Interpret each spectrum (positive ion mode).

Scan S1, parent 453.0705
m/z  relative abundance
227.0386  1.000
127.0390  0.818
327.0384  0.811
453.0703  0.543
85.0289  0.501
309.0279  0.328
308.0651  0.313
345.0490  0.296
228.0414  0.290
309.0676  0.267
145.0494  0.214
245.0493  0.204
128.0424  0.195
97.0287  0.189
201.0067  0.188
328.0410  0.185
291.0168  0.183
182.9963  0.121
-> Possibly a dimer of the ion at 227.0386. Losses from the precursor: C6H10O5 to 291.0168. Fragments with one fitting formula: 97.0287 C5H5O2+, 85.0289 C4H5O2+. Ranked ion formulas (unconfirmed): C17H17N4O9S+ (96% of fragment height). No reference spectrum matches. Elutes at 146 s.

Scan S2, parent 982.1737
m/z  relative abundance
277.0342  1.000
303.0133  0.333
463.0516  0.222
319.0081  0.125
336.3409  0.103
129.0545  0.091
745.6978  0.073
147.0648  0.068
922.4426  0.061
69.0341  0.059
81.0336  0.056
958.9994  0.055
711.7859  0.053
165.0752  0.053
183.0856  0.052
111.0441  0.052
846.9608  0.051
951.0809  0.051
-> Best ion formula, uncertain: C40H40NO28+. Class: Tannins. Elutes at 155 s.
Annotated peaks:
- m/z 463.0516 C20H15O13+
- m/z 277.0342 C13H9O7+
- m/z 183.0856 C6H15O6+
- m/z 165.0752 C6H13O5+
- m/z 147.0648 C6H11O4+
- m/z 129.0545 C6H9O3+
- m/z 111.0441 C6H7O2+
- m/z 81.0336 C5H5O+
- m/z 69.0341 C4H5O+

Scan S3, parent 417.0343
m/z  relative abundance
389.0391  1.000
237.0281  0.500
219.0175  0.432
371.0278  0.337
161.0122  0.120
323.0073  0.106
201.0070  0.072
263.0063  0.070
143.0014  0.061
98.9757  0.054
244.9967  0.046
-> Reads as metal adduct ion. Elutes at 158 s.

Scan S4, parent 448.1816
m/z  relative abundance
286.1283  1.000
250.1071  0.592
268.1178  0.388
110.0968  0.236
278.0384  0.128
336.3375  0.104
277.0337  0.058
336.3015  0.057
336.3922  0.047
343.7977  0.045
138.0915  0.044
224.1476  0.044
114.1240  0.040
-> Best ion formula, uncertain: C19H30NO11+. Elutes at 160 s.
Annotated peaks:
- m/z 286.1283 C13H20NO6+
- m/z 268.1178 C13H18NO5+
- m/z 250.1071 C13H16NO4+
- m/z 138.0915 C8H12NO+
- m/z 110.0968 C7H12N+

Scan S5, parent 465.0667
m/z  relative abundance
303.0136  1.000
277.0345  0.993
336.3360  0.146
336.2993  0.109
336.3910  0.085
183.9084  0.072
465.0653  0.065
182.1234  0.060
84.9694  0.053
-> Best ion formula, uncertain: C20H17O13+. Class: Tannins. Elutes at 176 s.
Candidates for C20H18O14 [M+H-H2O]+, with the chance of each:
- O=C1OC2C(O)OC(CO)C(O)C2OC(=O)c2cc(O)c(O)c(O)c2-c2c1cc(O)c(O)c2O: 20%
- none of these: 80%
Annotated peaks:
- m/z 465.0653 C20H17O13+ precursor
- m/z 277.0345 C13H9O7+

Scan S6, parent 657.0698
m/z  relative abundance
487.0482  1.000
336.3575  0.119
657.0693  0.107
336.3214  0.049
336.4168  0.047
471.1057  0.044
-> Likely Corilagin, O=C(OC1OC2COC(=O)c3cc(O)c(O)c(O)c3-c3c(cc(O)c(O)c3O)C(=O)OC(C2O)C1O)c1cc(O)c(O)c(O)c1 or a close isomer (C27H22O18, [M+Na]+). Class: Tannins. Elutes at 177 s.
Candidates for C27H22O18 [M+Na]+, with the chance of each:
- Corilagin, O=C(OC1OC2COC(=O)c3cc(O)c(O)c(O)c3-c3c(cc(O)c(O)c3O)C(=O)OC(C2O)C1O)c1cc(O)c(O)c(O)c1: 21%
- none of these: 79%
Annotated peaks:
- m/z 657.0693 C27H22NaO18+ precursor
- m/z 487.0482 C20H16NaO13+

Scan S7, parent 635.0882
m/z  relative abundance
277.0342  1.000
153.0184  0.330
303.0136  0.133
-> Likely formula C27H22O18 ([M+H]+, ion C27H23O18+). Class: Tannins. Elutes at 186 s.
Candidates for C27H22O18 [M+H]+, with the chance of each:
- Corilagin, O=C(OC1OC2COC(=O)c3cc(O)c(O)c(O)c3-c3c(cc(O)c(O)c3O)C(=O)OC(C2O)C1O)c1cc(O)c(O)c(O)c1: 30%
- Strictinin, O=C(OC1OC2COC(=O)c3cc(O)c(O)c(O)c3-c3c(cc(O)c(O)c3O)C(=O)OC2C(O)C1O)c1cc(O)c(O)c(O)c1: 9%
- O=C(OC(C(=O)CO)C1OC(=O)c2cc(O)c(O)c(O)c2-c2c(cc(O)c(O)c2O)C(=O)OCC1O)c1cc(O)c(O)c(O)c1: 3%
- none of these: 58%
Annotated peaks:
- m/z 277.0342 C13H9O7+
- m/z 153.0184 C7H5O4+

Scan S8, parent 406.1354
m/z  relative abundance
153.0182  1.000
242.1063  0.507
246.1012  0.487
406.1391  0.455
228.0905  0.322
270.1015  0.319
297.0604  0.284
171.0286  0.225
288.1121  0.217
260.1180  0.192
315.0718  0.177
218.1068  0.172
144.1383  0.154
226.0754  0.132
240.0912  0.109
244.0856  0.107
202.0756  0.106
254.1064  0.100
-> Ion formula C16H24NO11+; adduct and structure open. A better scan would help confirm this. Elutes at 192 s.

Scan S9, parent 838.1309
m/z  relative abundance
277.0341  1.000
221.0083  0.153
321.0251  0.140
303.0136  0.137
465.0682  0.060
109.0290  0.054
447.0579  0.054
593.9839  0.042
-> Likely formula C34H28O24 ([M+NH4]+, ion C34H32NO24+). Class: Tannins. Elutes at 194 s.
Annotated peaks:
- m/z 593.9839 C18H12NO22+
- m/z 465.0682 C20H17O13+
- m/z 447.0579 C20H15O12+
- m/z 321.0251 C14H9O9+
- m/z 277.0341 C13H9O7+
- m/z 109.0290 C6H5O2+

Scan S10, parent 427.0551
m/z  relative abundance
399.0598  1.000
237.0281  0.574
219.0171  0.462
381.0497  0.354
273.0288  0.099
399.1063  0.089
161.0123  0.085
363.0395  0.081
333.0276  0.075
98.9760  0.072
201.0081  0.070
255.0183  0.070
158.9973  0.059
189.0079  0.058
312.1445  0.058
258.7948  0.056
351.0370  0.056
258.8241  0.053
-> Reads as metal adduct ion. Elutes at 195 s.

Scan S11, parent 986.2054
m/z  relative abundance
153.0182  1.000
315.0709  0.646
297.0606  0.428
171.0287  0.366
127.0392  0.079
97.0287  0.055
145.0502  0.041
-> Likely O=C(OCC1OC(OC(=O)c2cc(O)c(O)c(O)c2)C(O)C(O)C1O)c1cc(O)c(O)c(O)c1 or a close isomer (C20H20O14, [2M+NH4]+). This ion alone may not settle the call. Elutes at 206 s.
Annotated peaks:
- m/z 315.0709 C13H15O9+
- m/z 297.0606 C13H13O8+
- m/z 171.0287 C7H7O5+
- m/z 153.0182 C7H5O4+
- m/z 145.0502 C6H9O4+
- m/z 97.0287 C5H5O2+

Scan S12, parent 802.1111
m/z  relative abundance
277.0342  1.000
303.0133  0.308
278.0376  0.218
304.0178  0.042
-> [M+NH4]+ of C34H24O22; a weak lead is Pedunculagin, O=C1OCC2OC(O)C3OC(=O)c4cc(O)c(O)c(O)c4-c4c(cc(O)c(O)c4O)C(=O)OC3C2OC(=O)c2cc(O)c(O)c(O)c2-c2c1cc(O)c(O)c2O or something close to it. Class: Tannins. Elutes at 207 s.
Candidates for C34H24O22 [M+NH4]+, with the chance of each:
- Pedunculagin, O=C1OCC2OC(O)C3OC(=O)c4cc(O)c(O)c(O)c4-c4c(cc(O)c(O)c4O)C(=O)OC3C2OC(=O)c2cc(O)c(O)c(O)c2-c2c1cc(O)c(O)c2O: 33%
- O=C1OCC2OC(O)C3OC(=O)c4cc(O)c(O)c(O)c4-c4c(cc(O)c(O)c4O)C(=O)OC2C3OC(=O)c2cc(O)c(O)c(O)c2-c2c1cc(O)c(O)c2O: 5%
- O=C1OCC2OC3OC(=O)c4cc(O)c(O)c(O)c4-c4c(cc(O)c(O)c4O)C(=O)OC(C3O)C2OC(=O)c2cc(O)c(O)c(O)c2-c2c1cc(O)c(O)c2O: 5%
- none of these: 57%
Annotated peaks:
- m/z 277.0342 C13H9O7+

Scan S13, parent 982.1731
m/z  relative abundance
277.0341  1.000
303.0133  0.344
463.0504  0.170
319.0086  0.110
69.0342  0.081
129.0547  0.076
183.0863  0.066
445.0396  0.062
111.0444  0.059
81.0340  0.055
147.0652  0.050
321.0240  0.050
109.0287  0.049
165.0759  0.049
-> Best ion formula, uncertain: C40H40NO28+. Class: Tannins. Elutes at 209 s.
Annotated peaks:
- m/z 463.0504 C20H15O13+
- m/z 445.0396 C20H13O12+
- m/z 321.0240 C14H9O9+
- m/z 277.0341 C13H9O7+
- m/z 183.0863 C6H15O6+
- m/z 165.0759 C6H13O5+
- m/z 147.0652 C6H11O4+
- m/z 129.0547 C6H9O3+
- m/z 111.0444 C6H7O2+
- m/z 109.0287 C6H5O2+
- m/z 81.0340 C5H5O+
- m/z 69.0342 C4H5O+

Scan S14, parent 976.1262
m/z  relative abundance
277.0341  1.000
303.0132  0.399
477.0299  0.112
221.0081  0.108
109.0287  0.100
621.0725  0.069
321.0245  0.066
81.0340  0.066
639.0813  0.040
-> Best ion formula, uncertain: C40H34NO28+. This ion alone may not settle the call. Elutes at 210 s.
Annotated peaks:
- m/z 639.0813 C26H23O19+
- m/z 621.0725 C26H21O18+
- m/z 477.0299 C20H13O14+
- m/z 321.0245 C14H9O9+
- m/z 277.0341 C13H9O7+
- m/z 109.0287 C6H5O2+
- m/z 81.0340 C5H5O+

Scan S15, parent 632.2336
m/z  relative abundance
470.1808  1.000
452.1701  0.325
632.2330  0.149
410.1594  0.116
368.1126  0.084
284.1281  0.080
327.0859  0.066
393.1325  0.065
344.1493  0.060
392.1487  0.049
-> Likely formula C31H37NO13 ([M+H]+, ion C31H38NO13+). Elutes at 211 s.
Annotated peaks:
- m/z 632.2330 C31H38NO13+ precursor
- m/z 470.1808 C25H28NO8+
- m/z 452.1701 C25H26NO7+
- m/z 410.1594 C23H24NO6+
- m/z 393.1325 C23H21O6+
- m/z 392.1487 C23H22NO5+
- m/z 368.1126 C20H18NO6+
- m/z 344.1493 C19H22NO5+
- m/z 327.0859 C18H15O6+
- m/z 284.1281 C17H18NO3+

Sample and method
Organism or sample type: Punica granatum
Mass spectrometer: Orbitrap Fusion
This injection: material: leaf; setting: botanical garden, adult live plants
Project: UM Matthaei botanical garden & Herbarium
